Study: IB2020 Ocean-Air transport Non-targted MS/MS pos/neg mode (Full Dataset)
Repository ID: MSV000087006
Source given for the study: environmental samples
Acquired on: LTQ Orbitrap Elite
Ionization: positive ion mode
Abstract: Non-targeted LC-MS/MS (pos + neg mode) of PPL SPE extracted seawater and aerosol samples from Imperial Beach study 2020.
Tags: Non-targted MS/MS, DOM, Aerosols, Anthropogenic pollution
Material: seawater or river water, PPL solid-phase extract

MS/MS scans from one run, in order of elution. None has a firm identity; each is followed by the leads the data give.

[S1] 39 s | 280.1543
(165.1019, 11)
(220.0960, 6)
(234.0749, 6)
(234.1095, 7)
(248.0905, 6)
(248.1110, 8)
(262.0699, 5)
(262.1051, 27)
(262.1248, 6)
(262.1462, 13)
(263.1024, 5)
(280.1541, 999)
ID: Best ion formula, uncertain: C15H22NO4+. Another ion of the same compound would help confirm this.

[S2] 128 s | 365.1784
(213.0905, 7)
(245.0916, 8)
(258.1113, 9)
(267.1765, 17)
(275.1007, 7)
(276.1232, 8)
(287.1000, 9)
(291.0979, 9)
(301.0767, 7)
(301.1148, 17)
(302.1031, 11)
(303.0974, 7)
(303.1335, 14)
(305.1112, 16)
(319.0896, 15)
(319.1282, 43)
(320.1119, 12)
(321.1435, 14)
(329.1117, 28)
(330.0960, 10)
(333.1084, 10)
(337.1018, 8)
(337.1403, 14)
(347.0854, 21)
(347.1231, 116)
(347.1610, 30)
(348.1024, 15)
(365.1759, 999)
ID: Ion formula C14H30NaO9+; adduct and structure open. Another ion of the same compound would help confirm this.

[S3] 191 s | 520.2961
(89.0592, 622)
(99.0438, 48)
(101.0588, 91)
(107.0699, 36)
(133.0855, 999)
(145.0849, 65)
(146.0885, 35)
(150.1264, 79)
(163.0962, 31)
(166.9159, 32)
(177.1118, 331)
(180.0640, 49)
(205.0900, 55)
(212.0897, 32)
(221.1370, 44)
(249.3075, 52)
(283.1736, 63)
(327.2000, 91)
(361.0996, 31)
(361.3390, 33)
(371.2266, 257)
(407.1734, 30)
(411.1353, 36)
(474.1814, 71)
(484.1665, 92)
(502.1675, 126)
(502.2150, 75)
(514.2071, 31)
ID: C21H46NO13+; most likely C21H42O13 as [M+NH4]+. No structure assigned. (p = 0.88).
Annotated peaks: m/z 371.2266 C16H35O9+; m/z 327.2000 C14H31O8+; m/z 283.1736 C12H27O7+; m/z 221.1370 C10H21O5+; m/z 180.0640 C9H10NO3+; m/z 177.1118 C8H17O4+; m/z 150.1264 C10H16N+; m/z 145.0849 C7H13O3+; m/z 101.0588 C5H9O2+; m/z 99.0438 C5H7O2+; m/z 89.0592 C4H9O2+
Possible structures for C21H42O13 [M+NH4]+ (probability): 0.10 OCCOCCOCCOCCOCCOCCOCCOCCOC1OCC(O)C(O)C1O (in silico); 0.05 OCCOCCOCCOCCOCCOCCOCCOCCOC1OC(CO)C(O)C1O (in silico); 0.85 other

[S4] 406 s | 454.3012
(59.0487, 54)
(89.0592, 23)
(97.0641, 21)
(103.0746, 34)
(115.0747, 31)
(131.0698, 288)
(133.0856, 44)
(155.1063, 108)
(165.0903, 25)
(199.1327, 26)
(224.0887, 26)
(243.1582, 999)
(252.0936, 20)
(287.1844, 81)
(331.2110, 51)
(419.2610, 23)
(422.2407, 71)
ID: Formula candidates: C21H44NO9+ (score 0.63, explains 74%). The first would be C21H40O9 as [M+NH4]+. Under C21H44NO9+: assigned ions: 243.1582 C13H23O4+, 155.1063 C9H15O2+, 131.0698 C6H11O3+, 59.0487 C3H7O+.

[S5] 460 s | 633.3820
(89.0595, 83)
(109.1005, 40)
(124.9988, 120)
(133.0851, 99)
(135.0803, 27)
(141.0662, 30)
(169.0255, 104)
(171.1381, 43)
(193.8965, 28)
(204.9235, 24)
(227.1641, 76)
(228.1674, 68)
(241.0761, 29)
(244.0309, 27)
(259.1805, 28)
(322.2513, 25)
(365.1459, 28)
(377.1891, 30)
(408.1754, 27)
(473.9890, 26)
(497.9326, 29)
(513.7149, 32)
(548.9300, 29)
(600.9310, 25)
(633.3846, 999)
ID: Low-mass fragments fit 135.0803 C9H11O+, 109.1005 C8H13+, 89.0595 C4H9O2+. Commonly read as 89.0595 (polyethylene glycol unit), though other structures fit.

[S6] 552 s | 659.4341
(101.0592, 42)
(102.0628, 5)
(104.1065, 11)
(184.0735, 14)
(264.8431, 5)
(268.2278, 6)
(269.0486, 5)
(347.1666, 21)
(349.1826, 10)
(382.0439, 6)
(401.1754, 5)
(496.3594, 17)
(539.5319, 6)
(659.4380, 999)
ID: Low-mass fragments fit 104.1065 C5H14NO+, 101.0592 C5H9O2+. Commonly read as 104.1065 (choline), though other structures fit.

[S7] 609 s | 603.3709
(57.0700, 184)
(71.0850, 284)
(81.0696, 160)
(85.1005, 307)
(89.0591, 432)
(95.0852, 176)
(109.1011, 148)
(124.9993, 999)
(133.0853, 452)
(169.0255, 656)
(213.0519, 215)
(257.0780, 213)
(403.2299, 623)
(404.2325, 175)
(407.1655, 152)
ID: Low-mass fragments fit 109.1011 C8H13+, 95.0852 C7H11+, 89.0591 C4H9O2+, 85.1005 C6H13+, 81.0696 C6H9+, 71.0850 C5H11+, 57.0700 C4H9+. Commonly read as 89.0591 (polyethylene glycol unit), though other structures fit.

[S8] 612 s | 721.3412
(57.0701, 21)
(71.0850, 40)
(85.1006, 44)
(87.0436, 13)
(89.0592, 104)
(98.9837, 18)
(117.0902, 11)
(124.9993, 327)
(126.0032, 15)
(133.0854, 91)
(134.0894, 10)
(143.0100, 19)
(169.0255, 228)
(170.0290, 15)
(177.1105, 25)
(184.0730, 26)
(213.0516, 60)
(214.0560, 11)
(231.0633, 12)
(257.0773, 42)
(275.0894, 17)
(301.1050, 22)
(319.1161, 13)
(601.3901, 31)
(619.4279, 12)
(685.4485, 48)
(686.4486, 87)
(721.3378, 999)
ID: Low-mass fragments fit 89.0592 C4H9O2+, 85.1006 C6H13+, 71.0850 C5H11+, 57.0701 C4H9+. Commonly read as 89.0592 (polyethylene glycol unit), though other structures fit.

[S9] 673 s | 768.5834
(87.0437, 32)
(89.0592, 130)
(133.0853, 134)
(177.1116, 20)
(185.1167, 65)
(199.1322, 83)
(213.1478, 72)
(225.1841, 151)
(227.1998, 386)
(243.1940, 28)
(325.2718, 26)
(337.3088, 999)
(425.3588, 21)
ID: Low-mass fragments fit 89.0592 C4H9O2+.

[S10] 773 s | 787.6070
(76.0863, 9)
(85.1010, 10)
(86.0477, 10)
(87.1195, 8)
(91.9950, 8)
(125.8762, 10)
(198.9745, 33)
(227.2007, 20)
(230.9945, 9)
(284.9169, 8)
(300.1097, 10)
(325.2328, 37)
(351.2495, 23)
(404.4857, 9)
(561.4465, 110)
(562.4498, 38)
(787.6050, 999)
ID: Low-mass fragments fit 85.1010 C6H13+, 76.0863 C2H10N3+.
